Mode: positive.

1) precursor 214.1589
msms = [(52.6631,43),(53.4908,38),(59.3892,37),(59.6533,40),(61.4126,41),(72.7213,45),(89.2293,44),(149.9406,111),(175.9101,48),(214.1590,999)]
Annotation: Likely inorganic or metal-containing ion. A better scan would help confirm this. (p = 0.78). Observed at 237 s.

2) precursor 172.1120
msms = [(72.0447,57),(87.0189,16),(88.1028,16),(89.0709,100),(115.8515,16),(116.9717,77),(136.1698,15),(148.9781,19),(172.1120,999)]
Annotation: No confident match or formula. Observed at 253 s.

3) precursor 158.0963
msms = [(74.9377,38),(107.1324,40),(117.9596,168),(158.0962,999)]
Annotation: Likely inorganic or metal-containing ion. A better scan would help confirm this. (p = 0.78). Observed at 257 s.

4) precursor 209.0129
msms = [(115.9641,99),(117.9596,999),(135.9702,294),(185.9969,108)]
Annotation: Likely inorganic or metal-containing ion. (p = 0.80). Observed at 268 s.

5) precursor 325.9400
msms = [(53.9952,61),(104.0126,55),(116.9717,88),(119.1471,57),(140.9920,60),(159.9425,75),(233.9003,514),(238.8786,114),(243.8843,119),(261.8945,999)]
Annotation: Likely inorganic or metal-containing ion. (p = 0.80). Observed at 278 s.

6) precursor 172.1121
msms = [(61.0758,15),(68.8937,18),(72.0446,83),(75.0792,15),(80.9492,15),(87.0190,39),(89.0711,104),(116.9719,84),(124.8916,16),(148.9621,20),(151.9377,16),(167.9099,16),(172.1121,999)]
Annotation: No annotation. Observed at 283 s.

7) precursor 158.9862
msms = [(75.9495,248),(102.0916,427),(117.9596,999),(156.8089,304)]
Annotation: Likely inorganic or metal-containing ion. (p = 0.65). Observed at 301 s.

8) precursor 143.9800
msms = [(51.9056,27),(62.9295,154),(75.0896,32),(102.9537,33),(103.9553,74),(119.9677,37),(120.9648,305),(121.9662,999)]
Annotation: Likely inorganic or metal-containing ion. (p = 0.80). Observed at 307 s.

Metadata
MS platform: Q Exactive
Study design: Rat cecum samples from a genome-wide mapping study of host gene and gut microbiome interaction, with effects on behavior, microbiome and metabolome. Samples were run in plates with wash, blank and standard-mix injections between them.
Run type: blank
Method: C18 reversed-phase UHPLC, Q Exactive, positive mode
Project: SEED - Rat Cecum
Keywords: SEED, CMI, rat, cecum
Repository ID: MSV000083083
